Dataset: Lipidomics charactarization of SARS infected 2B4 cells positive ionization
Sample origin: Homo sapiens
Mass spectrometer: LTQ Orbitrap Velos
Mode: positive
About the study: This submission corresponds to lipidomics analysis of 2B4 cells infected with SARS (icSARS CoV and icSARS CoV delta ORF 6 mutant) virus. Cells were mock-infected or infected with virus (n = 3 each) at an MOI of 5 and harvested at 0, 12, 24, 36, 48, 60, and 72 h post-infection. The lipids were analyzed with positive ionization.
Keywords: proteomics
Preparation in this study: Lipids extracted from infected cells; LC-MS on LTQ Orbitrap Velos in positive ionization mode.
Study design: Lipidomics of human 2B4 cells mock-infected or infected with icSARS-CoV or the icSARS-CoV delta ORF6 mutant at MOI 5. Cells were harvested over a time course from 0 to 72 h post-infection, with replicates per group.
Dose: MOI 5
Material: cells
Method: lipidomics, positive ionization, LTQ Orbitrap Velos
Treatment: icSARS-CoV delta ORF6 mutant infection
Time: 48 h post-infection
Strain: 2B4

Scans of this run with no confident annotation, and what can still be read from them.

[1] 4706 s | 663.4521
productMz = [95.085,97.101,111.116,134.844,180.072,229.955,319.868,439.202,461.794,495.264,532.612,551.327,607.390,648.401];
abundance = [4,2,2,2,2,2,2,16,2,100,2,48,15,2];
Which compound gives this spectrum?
Likely Tris(2,4-di-tert-butylphenyl)phosphate, CC(C)(C)c1ccc(OP(=O)(Oc2ccc(C(C)(C)C)cc2C(C)(C)C)Oc2ccc(C(C)(C)C)cc2C(C)(C)C)c(C(C)(C)C)c1 or a close isomer (C42H63O4P, [M+H]+). Class: Organic phosphoric acids and derivatives. (p = 0.75).
Peak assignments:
439.202 C26H32O4P+
495.264 C30H40O4P+
551.327 C34H48O4P+
607.390 C38H56O4P+ (loss of C4H8)
Chance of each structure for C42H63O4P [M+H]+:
0.43 Tris(2,4-di-tert-butylphenyl)phosphate, CC(C)(C)c1ccc(OP(=O)(Oc2ccc(C(C)(C)C)cc2C(C)(C)C)Oc2ccc(C(C)(C)C)cc2C(C)(C)C)c(C(C)(C)C)c1
0.04 tris(3,5-ditert-butylphenyl) phosphate, CC(C)(C)c1cc(OP(=O)(Oc2cc(C(C)(C)C)cc(C(C)(C)C)c2)Oc2cc(C(C)(C)C)cc(C(C)(C)C)c2)cc(C(C)(C)C)c1
0.53 none of these

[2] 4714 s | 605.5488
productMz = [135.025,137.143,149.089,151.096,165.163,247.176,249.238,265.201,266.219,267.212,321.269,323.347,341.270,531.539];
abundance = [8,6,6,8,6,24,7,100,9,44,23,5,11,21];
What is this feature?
The ion is C39H73O4+. This scan alone may not settle the call.

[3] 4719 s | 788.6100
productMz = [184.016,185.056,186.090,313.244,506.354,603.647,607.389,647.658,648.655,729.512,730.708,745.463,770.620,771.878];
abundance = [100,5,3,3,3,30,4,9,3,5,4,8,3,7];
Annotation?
Tentatively the lipid PC 36:1 (C44H86NO8P, [M+H]+). This scan alone may not settle the call. (p = 0.66).
Peak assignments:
184.016 C7H7NO3P+

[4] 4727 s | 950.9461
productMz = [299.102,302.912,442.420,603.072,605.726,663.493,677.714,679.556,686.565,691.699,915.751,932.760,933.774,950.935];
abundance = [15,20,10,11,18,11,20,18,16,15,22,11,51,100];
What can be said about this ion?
Ion formula probably C61H124NO5+. This scan alone may not settle the call. Some main peaks are unassigned, so the spectrum may be mixed.

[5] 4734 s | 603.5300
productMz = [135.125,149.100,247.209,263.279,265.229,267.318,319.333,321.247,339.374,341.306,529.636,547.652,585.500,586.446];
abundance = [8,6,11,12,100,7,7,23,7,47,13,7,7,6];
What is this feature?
The ion is C39H71O4+. This scan alone may not settle the call. Some main peaks are unassigned, so the spectrum may be mixed.

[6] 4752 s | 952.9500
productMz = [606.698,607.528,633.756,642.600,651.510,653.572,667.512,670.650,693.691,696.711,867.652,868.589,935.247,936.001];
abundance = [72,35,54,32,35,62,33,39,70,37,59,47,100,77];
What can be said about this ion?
Ion formula probably C61H124NO5+. The selected precursor is its M+2 isotope peak.

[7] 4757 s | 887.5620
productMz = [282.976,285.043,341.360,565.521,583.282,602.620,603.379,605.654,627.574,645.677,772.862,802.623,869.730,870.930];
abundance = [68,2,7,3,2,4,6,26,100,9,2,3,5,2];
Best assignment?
The ion is C45H85NaO13P+. This scan alone may not settle the call.

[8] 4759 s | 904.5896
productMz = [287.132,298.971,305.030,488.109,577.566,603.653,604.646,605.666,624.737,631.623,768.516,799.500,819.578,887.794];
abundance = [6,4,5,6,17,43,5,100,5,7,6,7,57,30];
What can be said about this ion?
Ion formula probably C47H87NO13P+.

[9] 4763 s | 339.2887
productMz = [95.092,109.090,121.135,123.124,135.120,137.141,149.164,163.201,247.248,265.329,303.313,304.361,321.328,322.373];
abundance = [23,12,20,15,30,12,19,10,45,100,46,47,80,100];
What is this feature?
Ion formula probably C21H39O3+. Some main peaks are unassigned, so the spectrum may be mixed.

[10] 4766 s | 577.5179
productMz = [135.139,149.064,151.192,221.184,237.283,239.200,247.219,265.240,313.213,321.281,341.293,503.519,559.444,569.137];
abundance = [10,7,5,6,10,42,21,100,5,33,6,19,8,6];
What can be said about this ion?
Ion formula probably C37H69O4+.

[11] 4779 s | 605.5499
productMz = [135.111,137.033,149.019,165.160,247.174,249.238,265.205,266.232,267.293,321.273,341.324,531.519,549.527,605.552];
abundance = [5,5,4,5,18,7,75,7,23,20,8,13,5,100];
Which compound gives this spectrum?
The ion is C39H73O4+. This scan alone may not settle the call. Some main peaks are unassigned, so the spectrum may be mixed.

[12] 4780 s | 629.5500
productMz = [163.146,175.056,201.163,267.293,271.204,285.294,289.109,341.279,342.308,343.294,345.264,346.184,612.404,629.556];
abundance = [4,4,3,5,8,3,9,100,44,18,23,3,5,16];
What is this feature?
Ion formula probably C41H73O4+. This scan alone may not settle the call. Some main peaks are unassigned, so the spectrum may be mixed.

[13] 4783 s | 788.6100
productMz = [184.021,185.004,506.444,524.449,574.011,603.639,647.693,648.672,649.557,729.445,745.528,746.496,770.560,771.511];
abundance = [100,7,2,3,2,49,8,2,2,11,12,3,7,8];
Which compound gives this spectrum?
Ion formula probably C44H87NO8P+. This scan alone may not settle the call.

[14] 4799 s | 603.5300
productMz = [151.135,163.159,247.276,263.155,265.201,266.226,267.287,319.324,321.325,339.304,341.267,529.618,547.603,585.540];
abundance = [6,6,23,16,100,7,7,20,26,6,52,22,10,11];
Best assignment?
The ion is C39H71O4+. This scan alone may not settle the call. Some main peaks are unassigned, so the spectrum may be mixed.

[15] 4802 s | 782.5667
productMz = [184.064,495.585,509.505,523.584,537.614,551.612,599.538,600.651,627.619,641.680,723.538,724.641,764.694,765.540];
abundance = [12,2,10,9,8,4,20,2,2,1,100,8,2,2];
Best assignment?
The ion is C42H82NNaO8P+. This scan alone may not settle the call.

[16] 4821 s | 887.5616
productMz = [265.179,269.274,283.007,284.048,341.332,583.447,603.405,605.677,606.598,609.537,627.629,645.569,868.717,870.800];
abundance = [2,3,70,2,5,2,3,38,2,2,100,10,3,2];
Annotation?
Ion formula probably C47H84O13P+. This scan alone may not settle the call. Some main peaks are unassigned, so the spectrum may be mixed.

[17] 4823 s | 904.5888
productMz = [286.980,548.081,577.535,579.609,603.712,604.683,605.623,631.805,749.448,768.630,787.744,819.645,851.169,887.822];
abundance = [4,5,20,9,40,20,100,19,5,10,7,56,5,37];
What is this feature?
Tentatively the lipid PI 38:4 (C47H83O13P, [M+NH4]+). Some main peaks are unassigned, so the spectrum may be mixed.

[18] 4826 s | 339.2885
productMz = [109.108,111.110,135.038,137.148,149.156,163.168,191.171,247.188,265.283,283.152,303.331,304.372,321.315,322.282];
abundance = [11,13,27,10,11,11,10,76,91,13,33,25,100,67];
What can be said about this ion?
The ion is C21H39O3+. This scan alone may not settle the call. Some main peaks are unassigned, so the spectrum may be mixed.

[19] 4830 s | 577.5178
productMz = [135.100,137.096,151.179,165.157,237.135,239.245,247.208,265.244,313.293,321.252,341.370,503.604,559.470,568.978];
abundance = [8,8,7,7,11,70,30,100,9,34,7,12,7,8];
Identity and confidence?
The ion is C37H69O4+. This scan alone may not settle the call. Some main peaks are unassigned, so the spectrum may be mixed.

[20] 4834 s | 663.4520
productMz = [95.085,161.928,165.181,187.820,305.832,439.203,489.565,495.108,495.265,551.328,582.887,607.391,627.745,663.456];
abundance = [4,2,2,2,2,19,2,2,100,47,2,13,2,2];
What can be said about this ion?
Likely Tris(2,4-di-tert-butylphenyl)phosphate, CC(C)(C)c1ccc(OP(=O)(Oc2ccc(C(C)(C)C)cc2C(C)(C)C)Oc2ccc(C(C)(C)C)cc2C(C)(C)C)c(C(C)(C)C)c1 or a close isomer (C42H63O4P, [M+H]+). Class: Organic phosphoric acids and derivatives. (p = 0.75).
Peak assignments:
439.203 C26H32O4P+
495.265 C30H40O4P+
551.328 C34H48O4P+
607.391 C38H56O4P+ (loss of C4H8)
663.456 C42H64O4P+ (precursor)
Chance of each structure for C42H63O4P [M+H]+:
0.43 Tris(2,4-di-tert-butylphenyl)phosphate, CC(C)(C)c1ccc(OP(=O)(Oc2ccc(C(C)(C)C)cc2C(C)(C)C)Oc2ccc(C(C)(C)C)cc2C(C)(C)C)c(C(C)(C)C)c1
0.04 tris(3,5-ditert-butylphenyl) phosphate, CC(C)(C)c1cc(OP(=O)(Oc2cc(C(C)(C)C)cc(C(C)(C)C)c2)Oc2cc(C(C)(C)C)cc(C(C)(C)C)c2)cc(C(C)(C)C)c1
0.53 none of these

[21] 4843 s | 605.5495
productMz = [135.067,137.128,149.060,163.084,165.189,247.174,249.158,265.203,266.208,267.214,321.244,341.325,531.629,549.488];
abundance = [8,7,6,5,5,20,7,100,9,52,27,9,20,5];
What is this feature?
Ion formula probably C39H73O4+. This scan alone may not settle the call. Some main peaks are unassigned, so the spectrum may be mixed.

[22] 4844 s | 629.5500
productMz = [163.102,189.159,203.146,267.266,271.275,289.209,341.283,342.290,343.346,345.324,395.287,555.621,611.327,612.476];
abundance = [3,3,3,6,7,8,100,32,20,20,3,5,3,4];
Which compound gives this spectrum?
Ion formula probably C41H73O4+. (p = 0.59).
Peak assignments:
341.283 C24H37O+
342.290 C24H38O+•

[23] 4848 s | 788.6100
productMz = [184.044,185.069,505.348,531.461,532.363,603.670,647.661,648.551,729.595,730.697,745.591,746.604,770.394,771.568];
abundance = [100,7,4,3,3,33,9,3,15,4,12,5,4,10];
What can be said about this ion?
Ion formula probably C44H87NO8P+. This scan alone may not settle the call. (p = 0.72).
Peak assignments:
746.604 C42H85NO7P+ (loss of C2H2O)

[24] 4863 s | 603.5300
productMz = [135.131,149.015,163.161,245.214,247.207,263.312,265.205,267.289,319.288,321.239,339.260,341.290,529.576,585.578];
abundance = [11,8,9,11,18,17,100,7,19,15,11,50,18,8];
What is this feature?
Ion formula probably C39H71O4+. This scan alone may not settle the call. Some main peaks are unassigned, so the spectrum may be mixed.

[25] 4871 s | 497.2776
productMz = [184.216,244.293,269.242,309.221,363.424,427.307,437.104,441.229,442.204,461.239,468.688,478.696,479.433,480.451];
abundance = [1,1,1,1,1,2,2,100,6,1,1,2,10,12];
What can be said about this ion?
The ion is C28H43NaO4P+. Another ion of the same compound would help confirm this.

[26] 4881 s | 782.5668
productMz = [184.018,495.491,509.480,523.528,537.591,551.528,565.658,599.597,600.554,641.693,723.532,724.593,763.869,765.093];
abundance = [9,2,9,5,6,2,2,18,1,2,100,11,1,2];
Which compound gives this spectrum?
Ion formula probably C44H81NO8P+. This scan alone may not settle the call. (p = 0.82).
Peak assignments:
723.532 C42H76O7P+ (loss of C2H5NO)

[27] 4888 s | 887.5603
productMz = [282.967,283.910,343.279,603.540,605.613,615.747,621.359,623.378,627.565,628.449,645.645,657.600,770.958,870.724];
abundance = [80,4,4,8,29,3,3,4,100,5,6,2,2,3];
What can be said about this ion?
Tentatively the lipid PI 36:1 (C45H85O13P, [M+Na]+). This scan alone may not settle the call. (p = 0.69)

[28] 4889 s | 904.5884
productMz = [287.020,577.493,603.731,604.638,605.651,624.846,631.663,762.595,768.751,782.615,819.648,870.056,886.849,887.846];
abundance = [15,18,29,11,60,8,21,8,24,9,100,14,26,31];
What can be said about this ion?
Ion formula probably C47H87NO13P+. Some main peaks are unassigned, so the spectrum may be mixed.

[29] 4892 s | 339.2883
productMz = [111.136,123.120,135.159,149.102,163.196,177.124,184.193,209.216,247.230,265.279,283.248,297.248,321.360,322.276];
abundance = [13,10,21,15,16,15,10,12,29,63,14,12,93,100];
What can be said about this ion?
The ion is C21H39O3+. This scan alone may not settle the call. Some main peaks are unassigned, so the spectrum may be mixed.
